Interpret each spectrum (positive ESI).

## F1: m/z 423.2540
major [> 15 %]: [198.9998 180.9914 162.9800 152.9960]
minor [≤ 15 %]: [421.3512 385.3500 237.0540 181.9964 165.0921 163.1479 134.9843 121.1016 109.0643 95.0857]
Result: Fragments with one fitting formula: 163.1479 C12H19+, 121.1016 C9H13+, 95.0857 C7H11+. tR 618 s.

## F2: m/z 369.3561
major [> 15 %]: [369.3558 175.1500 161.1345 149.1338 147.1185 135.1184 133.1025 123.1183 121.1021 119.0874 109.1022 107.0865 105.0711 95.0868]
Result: Fragments with one fitting formula: 121.1021 C9H13+, 109.1022 C8H13+, 107.0865 C8H11+. tR 627 s.

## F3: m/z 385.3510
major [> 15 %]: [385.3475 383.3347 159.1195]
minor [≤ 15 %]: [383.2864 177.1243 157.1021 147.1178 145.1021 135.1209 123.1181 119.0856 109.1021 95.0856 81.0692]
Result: Fragments with one fitting formula: 119.0856 C9H11+, 109.1021 C8H13+, 95.0856 C7H11+. tR 629 s.

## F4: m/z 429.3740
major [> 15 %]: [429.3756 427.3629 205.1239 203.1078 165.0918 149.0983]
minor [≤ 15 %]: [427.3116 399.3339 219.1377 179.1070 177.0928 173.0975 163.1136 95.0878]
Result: Best ion formula, uncertain: C29H49O2+. This scan alone may not settle the call. tR 629 s.

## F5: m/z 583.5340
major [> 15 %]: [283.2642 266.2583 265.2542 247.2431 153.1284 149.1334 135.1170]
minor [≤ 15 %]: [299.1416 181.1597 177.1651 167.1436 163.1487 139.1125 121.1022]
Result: Likely formula C36H70O5 ([M+H]+, ion C36H71O5+). tR 630 s.

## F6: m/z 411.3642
major [> 15 %]: [411.3643 [C29H47O+ (precursor)] 409.3492]
minor [≤ 15 %]: [275.2727 [C20H35+] 175.1125 [C12H15O+] 163.1485 [C12H19+] 163.1128 161.0970 149.1336 135.1172 [C10H15+] 121.1007 [C9H13+] 109.1015 [C8H13+] 107.0856 [C8H11+] 97.0651 [C6H9O+] 95.0859 [C7H11+]]
Result: Likely formula C29H46O ([M+H]+, ion C29H47O+). Class: Steroids and steroid derivatives. This scan alone may not settle the call. tR 634 s.
Chance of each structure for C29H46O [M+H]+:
- Stigmasta-4,6-dien-3-one, CCC(CCC(C)C1CCC2C3C=CC4=CC(=O)CCC4(C)C3CCC12C)C(C)C (0.32)
- Stigmasta-3,5-dien-7-one, CCC(CCC(C)C1CCC2C3C(=O)C=C4C=CCCC4(C)C3CCC12C)C(C)C (0.06)
- other (0.62)

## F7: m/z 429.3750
major [> 15 %]: [165.0915 [C10H13O2+]]
minor [≤ 15 %]: [429.3749 [C29H49O2+ (precursor)] 427.3627 219.1382 [C14H19O2+] 205.1234 203.1062 [C13H15O2+] 191.1065 [C12H15O2+] 177.0915 [C11H13O2+] 173.1309 [C13H17+] 166.0937 164.0854 163.1126 [C11H15O+] 149.0970 [C10H13O+] 97.1008 [C7H13+]]
Result: Best ion formula, uncertain: C29H49O2+. This scan alone may not settle the call. tR 635 s.
Chance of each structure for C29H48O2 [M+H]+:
- C=C(C)CCCC(C)CCCC(C)CCCC1(C)CCc2c(C)c(O)c(C)c(C)c2O1 (0.28)
- other (0.72)

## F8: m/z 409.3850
major [> 15 %]: [205.1964 203.1807 191.1793 [C14H23+] 163.1483 [C12H19+] 161.1345 149.1334 [C11H17+] 147.1174 [C11H15+] 135.1172 [C10H15+] 135.0805 123.1170 [C9H15+] 121.1019 [C9H13+] 109.1017 [C8H13+] 107.0863 [C8H11+] 95.0864 [C7H11+]]
Result: The ion is C30H49+. This scan alone may not settle the call. tR 637 s.

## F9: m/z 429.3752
major [> 15 %]: [165.0917 [C10H13O2+] 164.0840]
minor [≤ 15 %]: [429.3751 [C29H49O2+ (precursor)] 219.1389 [C14H19O2+] 205.1232 [C13H17O2+] 191.1070 [C12H15O2+] 177.0917 [C11H13O2+] 166.0954 163.1126 149.0967 [C10H13O+] 137.0964 [C9H13O+]]
Result: Best ion formula, uncertain: C29H49O2+. Class: Prenol lipids. tR 638 s.
Chance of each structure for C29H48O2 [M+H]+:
- C=C(C)CCCC(C)CCCC(C)CCCC1(C)CCc2c(C)c(O)c(C)c(C)c2O1 (0.24)
- other (0.76)

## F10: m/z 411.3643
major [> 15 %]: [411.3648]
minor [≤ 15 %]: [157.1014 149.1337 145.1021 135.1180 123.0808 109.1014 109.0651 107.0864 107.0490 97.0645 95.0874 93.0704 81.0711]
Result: Fragments with one fitting formula: 157.1014 C12H13+, 109.1014 C8H13+, 107.0864 C8H11+, 93.0704 C7H9+. tR 643 s.

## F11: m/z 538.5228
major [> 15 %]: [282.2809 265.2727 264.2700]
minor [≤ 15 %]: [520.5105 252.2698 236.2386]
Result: Best ion formula, uncertain: C34H68NO3+. This scan alone may not settle the call. tR 648 s.

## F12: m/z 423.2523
major [> 15 %]: [180.9895 [C4H6O6P+] 162.9814 152.9963]
minor [≤ 15 %]: [198.9993 [C4H8O7P+] 181.9934 172.1714 165.0903 [C10H13O2+] 134.9865 123.0809 [C8H11O+]]
Result: Tentatively dibutyl 2-dibutoxyphosphorylbutanedioate, CCCCOC(=O)CC(C(=O)OCCCC)P(=O)(OCCCC)OCCCC (C20H39O7P, [M+H]+). This scan alone may not settle the call. tR 660 s.
Chance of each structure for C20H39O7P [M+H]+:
- dibutyl 2-dibutoxyphosphorylbutanedioate, CCCCOC(=O)CC(C(=O)OCCCC)P(=O)(OCCCC)OCCCC (0.57)
- other (0.43)

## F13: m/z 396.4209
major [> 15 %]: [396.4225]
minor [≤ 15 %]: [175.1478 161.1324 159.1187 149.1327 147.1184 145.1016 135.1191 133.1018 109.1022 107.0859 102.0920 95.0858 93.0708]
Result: Likely formula C26H53NO ([M+H]+, ion C26H54NO+). tR 661 s.

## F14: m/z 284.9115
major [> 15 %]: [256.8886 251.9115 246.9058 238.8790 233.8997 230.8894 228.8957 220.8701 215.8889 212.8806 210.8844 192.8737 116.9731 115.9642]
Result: Reads as inorganic or metal-containing ion. tR 709 s.

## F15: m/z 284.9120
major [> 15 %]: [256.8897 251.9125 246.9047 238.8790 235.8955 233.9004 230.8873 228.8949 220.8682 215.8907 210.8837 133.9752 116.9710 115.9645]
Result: Reads as inorganic or metal-containing ion. tR 710 s.

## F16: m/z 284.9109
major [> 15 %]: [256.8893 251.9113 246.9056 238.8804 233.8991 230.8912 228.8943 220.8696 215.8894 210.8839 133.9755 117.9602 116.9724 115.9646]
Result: Reads as inorganic or metal-containing ion. tR 712 s.

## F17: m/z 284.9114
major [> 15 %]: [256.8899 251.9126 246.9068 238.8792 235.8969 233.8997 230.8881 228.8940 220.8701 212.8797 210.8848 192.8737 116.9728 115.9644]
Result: Reads as inorganic or metal-containing ion. tR 715 s.

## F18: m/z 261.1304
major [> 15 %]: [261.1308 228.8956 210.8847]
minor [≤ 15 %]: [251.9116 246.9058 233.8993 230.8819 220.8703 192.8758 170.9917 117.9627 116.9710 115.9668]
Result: Reads as inorganic or metal-containing ion. tR 723 s.

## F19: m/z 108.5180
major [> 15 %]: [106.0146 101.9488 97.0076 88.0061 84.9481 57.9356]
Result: Reads as inorganic or metal-containing ion. This scan alone may not settle the call. tR 729 s.

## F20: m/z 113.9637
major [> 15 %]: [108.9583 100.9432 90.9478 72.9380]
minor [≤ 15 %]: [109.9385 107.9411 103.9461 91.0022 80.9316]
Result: Reads as inorganic or metal-containing ion. tR 740 s.

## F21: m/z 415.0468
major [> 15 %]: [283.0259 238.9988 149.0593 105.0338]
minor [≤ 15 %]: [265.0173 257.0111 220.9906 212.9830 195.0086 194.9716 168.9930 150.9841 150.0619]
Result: Ranked ion formulas (unconfirmed): C18H17ClN2NaO4S+ (score 0.15, explains 97%). tR 745 s.

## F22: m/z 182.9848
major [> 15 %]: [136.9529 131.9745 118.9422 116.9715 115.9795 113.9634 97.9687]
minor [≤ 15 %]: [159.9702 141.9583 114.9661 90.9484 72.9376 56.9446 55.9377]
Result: Reads as inorganic or metal-containing ion. tR 745 s.

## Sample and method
Source: Homo sapiens
Instrument: maXis
Preparation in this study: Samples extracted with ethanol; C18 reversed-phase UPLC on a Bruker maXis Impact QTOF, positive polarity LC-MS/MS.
Material: feces
Method: C18 RP-UPLC maXis Impact positive mode
Clinical group: healthy late preterm infant
Keywords: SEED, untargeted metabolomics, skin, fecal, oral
